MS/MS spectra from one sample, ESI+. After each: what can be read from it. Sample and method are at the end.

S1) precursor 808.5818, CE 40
# LOW (below 10%)
83.0859 [C6H11+] / 93.0702 [C7H9+] / 121.1012 [C9H13+] / 603.5315 [C37H72NaO4+]
# MID (10-50%)
67.0548 [C5H7+] / 69.0704 [C5H9+] / 71.0735 / 81.0703 [C6H9+] / 95.0858 [C7H11+] / 625.5159
# HIGH (above 50% of base peak)
86.0968 [C5H12N+] / 146.9815 [C2H5NaO4P+] / 749.5063 / 808.5813 [precursor]
Result: Tentative composition C44H84NNaO8P+. Likely class: Glycerophospholipids. Confidence 0.77. It comes off at 10.2 min.

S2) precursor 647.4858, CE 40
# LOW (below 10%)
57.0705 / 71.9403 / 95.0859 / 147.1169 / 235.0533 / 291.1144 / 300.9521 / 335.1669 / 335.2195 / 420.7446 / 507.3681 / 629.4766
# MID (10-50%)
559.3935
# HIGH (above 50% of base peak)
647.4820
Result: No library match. No confident formula. Mass differences fit H2O to 629.4766. By mass alone: 147.1169 C11H15+, 95.0859 C7H11+, 57.0705 C4H9+. It comes off at 10.2 min.

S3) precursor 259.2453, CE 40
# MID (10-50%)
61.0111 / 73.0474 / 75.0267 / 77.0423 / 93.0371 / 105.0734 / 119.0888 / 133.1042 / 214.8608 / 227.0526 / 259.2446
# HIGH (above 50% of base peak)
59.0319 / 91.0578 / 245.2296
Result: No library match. No confident formula. It comes off at 10.2 min.

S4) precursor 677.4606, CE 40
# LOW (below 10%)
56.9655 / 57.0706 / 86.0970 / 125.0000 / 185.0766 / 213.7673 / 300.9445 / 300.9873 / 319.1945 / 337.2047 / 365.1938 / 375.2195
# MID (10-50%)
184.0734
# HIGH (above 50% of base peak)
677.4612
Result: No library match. Tentative formulas, best first: C33H66N4O8P+ 0.18. By mass alone: 86.0970 C5H12N+, 57.0706 C4H9+. It comes off at 10.2 min.

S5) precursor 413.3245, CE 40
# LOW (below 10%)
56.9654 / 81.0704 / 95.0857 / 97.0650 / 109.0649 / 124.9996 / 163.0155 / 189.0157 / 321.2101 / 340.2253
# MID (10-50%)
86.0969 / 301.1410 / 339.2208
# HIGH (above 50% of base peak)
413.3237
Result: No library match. No confident formula. By mass alone: 109.0649 C7H9O+, 97.0650 C6H9O+, 95.0857 C7H11+, 86.0969 C5H12N+, 81.0704 C6H9+. The spectrum may be mixed. It comes off at 10.2 min.

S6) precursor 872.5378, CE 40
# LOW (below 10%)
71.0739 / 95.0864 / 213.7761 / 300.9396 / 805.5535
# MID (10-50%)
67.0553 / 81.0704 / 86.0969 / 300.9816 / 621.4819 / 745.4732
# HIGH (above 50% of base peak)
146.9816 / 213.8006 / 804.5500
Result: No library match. No confident formula. By mass alone: 95.0864 C7H11+, 86.0969 C5H12N+, 81.0704 C6H9+. It comes off at 10.3 min.

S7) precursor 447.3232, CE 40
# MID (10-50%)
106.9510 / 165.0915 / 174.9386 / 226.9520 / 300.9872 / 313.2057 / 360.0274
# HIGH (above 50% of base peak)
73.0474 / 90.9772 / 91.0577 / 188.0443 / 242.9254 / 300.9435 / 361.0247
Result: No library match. No confident formula. The spectrum may be mixed. It comes off at 10.2 min.

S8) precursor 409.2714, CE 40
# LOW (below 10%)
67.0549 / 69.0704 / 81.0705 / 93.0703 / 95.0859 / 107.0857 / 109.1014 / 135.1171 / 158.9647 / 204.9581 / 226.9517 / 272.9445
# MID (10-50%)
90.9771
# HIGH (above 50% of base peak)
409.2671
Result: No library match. No confident formula. By mass alone: 135.1171 C10H15+, 109.1014 C8H13+, 107.0857 C8H11+, 95.0859 C7H11+, 93.0703 C7H9+, 81.0705 C6H9+, 69.0704 C5H9+, 67.0549 C5H7+. The spectrum may be mixed. It comes off at 10.2 min.

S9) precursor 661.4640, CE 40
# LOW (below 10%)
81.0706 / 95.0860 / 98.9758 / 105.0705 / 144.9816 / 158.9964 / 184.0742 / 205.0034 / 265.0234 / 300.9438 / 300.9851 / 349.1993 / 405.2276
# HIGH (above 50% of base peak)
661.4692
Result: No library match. No confident formula. By mass alone: 105.0705 C8H9+, 95.0860 C7H11+, 81.0706 C6H9+. It comes off at 10.2 min.

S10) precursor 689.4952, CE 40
# LOW (below 10%)
55.0547 [C4H7+] / 57.0340 [C3H5O+] / 67.0548 [C5H7+] / 71.0862 [C5H11+] / 81.0703 [C6H9+] / 93.0699 [C7H9+] / 95.0854 [C7H11+] / 109.1016 [C8H13+] / 119.0854 [C9H11+] / 300.9520 / 409.2561 [C21H38NaO6+] / 563.9365
# MID (10-50%)
353.2291 [C18H34NaO5+]
# HIGH (above 50% of base peak)
689.4960 [precursor]
Result: Likely formula C39H70O8 ([M+Na]+, ion C39H70NaO8+). Confidence 0.78. It comes off at 10.2 min.

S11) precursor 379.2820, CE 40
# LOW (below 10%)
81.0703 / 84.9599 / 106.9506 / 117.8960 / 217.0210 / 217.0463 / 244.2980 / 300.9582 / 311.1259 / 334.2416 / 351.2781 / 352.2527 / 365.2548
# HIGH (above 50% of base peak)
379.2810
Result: Tentative composition C21H40NaO4+. This ion alone may not settle the call. It comes off at 10.2 min.

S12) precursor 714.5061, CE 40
# LOW (below 10%)
55.0547 [C4H7+] / 83.0858 [C6H11+] / 93.0701 [C7H9+] / 121.1011 [C9H13+] / 124.9997 [C2H6O4P+]
# MID (10-50%)
67.0549 [C5H7+] / 69.0704 [C5H9+] / 81.0704 [C6H9+] / 86.0969 [C5H12N+] / 95.0856 [C7H11+] / 300.9742 / 574.4918
# HIGH (above 50% of base peak)
184.0738 [C5H15NO4P+] / 573.4872 [C37H65O4+]
Result: Tentative composition C39H73NO8P+. A better scan would help confirm this. Confidence 0.73. It comes off at 10.3 min.

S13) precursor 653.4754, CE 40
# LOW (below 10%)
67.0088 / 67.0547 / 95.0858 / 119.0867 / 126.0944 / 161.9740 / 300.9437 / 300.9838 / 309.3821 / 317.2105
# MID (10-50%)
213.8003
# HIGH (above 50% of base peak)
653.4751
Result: Tentative composition C39H66NaO6+. A better scan would help confirm this. It comes off at 10.2 min.

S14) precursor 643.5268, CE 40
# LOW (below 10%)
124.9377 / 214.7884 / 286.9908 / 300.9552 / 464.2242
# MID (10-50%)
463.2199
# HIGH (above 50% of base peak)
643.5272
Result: Tentative composition C39H72NaO5+. A better scan would help confirm this. It comes off at 10.2 min.

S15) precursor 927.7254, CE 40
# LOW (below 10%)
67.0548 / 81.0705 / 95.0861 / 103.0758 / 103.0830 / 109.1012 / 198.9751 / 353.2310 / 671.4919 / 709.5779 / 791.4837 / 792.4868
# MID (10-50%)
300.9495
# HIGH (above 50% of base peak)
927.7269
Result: Tentative composition C55H100NaO9+. A better scan would help confirm this. It comes off at 10.2 min.

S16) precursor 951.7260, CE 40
# LOW (below 10%)
67.0550 [C5H7+] / 79.0548 [C6H7+] / 81.0702 [C6H9+] / 91.0550 [C7H7+] / 93.0708 [C7H9+] / 95.0860 [C7H11+] / 109.1018 [C8H13+] / 198.9751 / 300.9622 / 353.2312 [C18H34NaO5+] / 671.4866 / 709.4361 / 815.4746
# HIGH (above 50% of base peak)
951.7294 [precursor]
Result: Tentative composition C57H100NaO9+. Confidence 0.87. It comes off at 10.2 min.

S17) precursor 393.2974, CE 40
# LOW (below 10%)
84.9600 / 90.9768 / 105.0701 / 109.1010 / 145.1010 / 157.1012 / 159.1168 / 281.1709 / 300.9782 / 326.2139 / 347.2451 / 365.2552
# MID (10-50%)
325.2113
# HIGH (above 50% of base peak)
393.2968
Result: The ion is C22H42NaO4+. A better scan would help confirm this. It comes off at 10.2 min.

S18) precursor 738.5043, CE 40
# LOW (below 10%)
67.0549 [C5H7+] / 81.0704 [C6H9+] / 85.1017 [C6H13+] / 95.0858 [C7H11+] / 164.0087 [C2H8NNaO4P+]
# MID (10-50%)
57.0707 [C4H9+] / 71.0862 [C5H11+] / 300.9828 / 306.2780 [C18H37NNaO+] / 313.2726 / 738.5029 [precursor]
# HIGH (above 50% of base peak)
120.9663 / 426.2379 [C20H38NNaO5P+] / 433.2325 [C19H39NaO7P+]
Result: Likely formula C39H74NO8P ([M+Na]+, ion C39H74NNaO8P+). Likely class: Glycerophospholipids. Confidence 0.77. It comes off at 10.2 min.
Structure candidates for C39H74NO8P [M+Na]+, most likely first: LNAPE 16:0/N-18:2, CCCCCC=CCC=CCCCCCCCC(=O)NCCOP(=O)(O)OCC(O)COC(=O)CCCCCCCCCCCCCCC: 0.30 | CCCCCC=CCC=CCCCCCCCC(=O)NCCOP(=O)(O)OCC(COCCCCCCCCCCC(C)C)OC(=O)CC: 0.14 | CCCCCC=CCC=CCCCCCCCC(=O)NCCOP(=O)(O)OCC(COCCCCCCCCCCCCCC)OC(C)=O: 0.04 | something else: 0.52

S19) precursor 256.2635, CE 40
# LOW (below 10%)
57.0707 [C4H9+] / 62.9823 / 69.0704 [C5H9+] / 71.0496 [C4H7O+] / 71.0861 [C5H11+] / 74.0607 [C3H8NO+] / 83.0859 [C6H11+] / 85.1014 [C6H13+] / 102.0917 [C5H12NO+] / 116.1071 [C6H14NO+] / 130.1221 [C7H16NO+] / 243.1107
# MID (10-50%)
88.0762 [C4H10NO+]
# HIGH (above 50% of base peak)
256.2633 [precursor]
Result: Likely Palmitamide, CCCCCCCCCCCCCCCC(N)=O or a close isomer (C16H33NO, [M+H]+). Likely class: Fatty Acyls. Confidence 0.86. It comes off at 10.2 min.
Structure candidates for C16H33NO [M+H]+, most likely first: Palmitamide, CCCCCCCCCCCCCCCC(N)=O: 0.86 | something else: 0.14

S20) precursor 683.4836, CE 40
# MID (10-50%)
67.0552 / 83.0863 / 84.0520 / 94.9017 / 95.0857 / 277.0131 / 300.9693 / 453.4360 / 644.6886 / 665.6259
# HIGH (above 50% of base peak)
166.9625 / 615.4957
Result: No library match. No confident formula. By mass alone: 95.0857 C7H11+, 83.0863 C6H11+. It comes off at 10.2 min.

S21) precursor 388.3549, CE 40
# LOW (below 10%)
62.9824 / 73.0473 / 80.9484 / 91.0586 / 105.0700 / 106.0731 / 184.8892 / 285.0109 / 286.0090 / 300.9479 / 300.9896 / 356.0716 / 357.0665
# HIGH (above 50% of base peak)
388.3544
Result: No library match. No confident formula. By mass alone: 105.0700 C8H9+. It comes off at 10.2 min.

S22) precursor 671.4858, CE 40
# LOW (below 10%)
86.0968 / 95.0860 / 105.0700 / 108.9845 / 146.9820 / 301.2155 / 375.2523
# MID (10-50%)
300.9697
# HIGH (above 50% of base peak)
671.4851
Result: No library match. No confident formula. By mass alone: 105.0700 C8H9+, 95.0860 C7H11+, 86.0968 C5H12N+. It comes off at 10.2 min.

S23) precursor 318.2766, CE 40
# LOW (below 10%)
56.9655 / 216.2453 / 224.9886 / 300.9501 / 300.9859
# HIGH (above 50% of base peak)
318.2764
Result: The ion is C19H37NNaO+. This ion alone may not settle the call. It comes off at 10.2 min.

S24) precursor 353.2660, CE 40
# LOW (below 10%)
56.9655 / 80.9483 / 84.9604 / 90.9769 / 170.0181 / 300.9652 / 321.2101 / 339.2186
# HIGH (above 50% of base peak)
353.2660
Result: Tentative composition C19H38NaO4+. A better scan would help confirm this. It comes off at 10.2 min.

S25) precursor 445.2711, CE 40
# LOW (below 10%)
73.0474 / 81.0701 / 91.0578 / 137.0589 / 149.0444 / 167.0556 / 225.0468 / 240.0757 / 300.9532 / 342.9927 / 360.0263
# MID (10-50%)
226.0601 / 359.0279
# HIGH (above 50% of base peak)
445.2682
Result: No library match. No confident formula. By mass alone: 81.0701 C6H9+. It comes off at 10.2 min.

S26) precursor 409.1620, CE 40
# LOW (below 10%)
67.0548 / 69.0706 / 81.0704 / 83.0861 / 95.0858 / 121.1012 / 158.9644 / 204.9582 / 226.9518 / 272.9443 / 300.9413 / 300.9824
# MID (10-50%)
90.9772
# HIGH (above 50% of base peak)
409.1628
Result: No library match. No confident formula. By mass alone: 121.1012 C9H13+, 95.0858 C7H11+, 83.0861 C6H11+, 81.0704 C6H9+, 69.0706 C5H9+, 67.0548 C5H7+. The spectrum may be mixed. It comes off at 10.2 min.

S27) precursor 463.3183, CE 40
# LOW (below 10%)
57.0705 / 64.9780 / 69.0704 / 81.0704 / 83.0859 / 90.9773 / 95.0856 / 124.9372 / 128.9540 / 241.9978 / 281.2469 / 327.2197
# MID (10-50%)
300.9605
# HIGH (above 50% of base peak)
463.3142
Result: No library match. No confident formula. By mass alone: 95.0856 C7H11+, 83.0859 C6H11+, 81.0704 C6H9+, 69.0704 C5H9+, 57.0705 C4H9+. It comes off at 10.2 min.

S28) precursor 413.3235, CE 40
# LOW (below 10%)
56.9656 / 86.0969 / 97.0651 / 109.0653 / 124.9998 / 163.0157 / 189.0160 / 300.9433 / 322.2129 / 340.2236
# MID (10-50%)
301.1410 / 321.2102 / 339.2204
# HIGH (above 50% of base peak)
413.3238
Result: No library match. No confident formula. By mass alone: 109.0653 C7H9O+, 97.0651 C6H9O+, 86.0969 C5H12N+. The spectrum may be mixed. It comes off at 10.1 min.

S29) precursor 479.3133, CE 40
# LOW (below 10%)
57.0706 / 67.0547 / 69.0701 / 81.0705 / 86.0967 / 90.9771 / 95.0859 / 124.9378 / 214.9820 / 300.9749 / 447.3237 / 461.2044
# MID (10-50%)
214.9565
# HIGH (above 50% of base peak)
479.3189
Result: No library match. No confident formula. By mass alone: 95.0859 C7H11+, 86.0967 C5H12N+, 81.0705 C6H9+, 69.0701 C5H9+, 67.0547 C5H7+, 57.0706 C4H9+. The spectrum may be mixed. It comes off at 10.1 min.

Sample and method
Sample origin: Triticum aestivum
Mass spectrometer: Thermo Q Exactive HF-X Orbitrap
Strain: Zhengmai 7698
Method: positive polarity, C18
Material: grain
Extract: 80% methanol
Run details: chromatography: Reversed phase; Thermo Hypersil GOLD C18 (100 x 2.1mm, 1.9um); cultivar: ZM7698
Project: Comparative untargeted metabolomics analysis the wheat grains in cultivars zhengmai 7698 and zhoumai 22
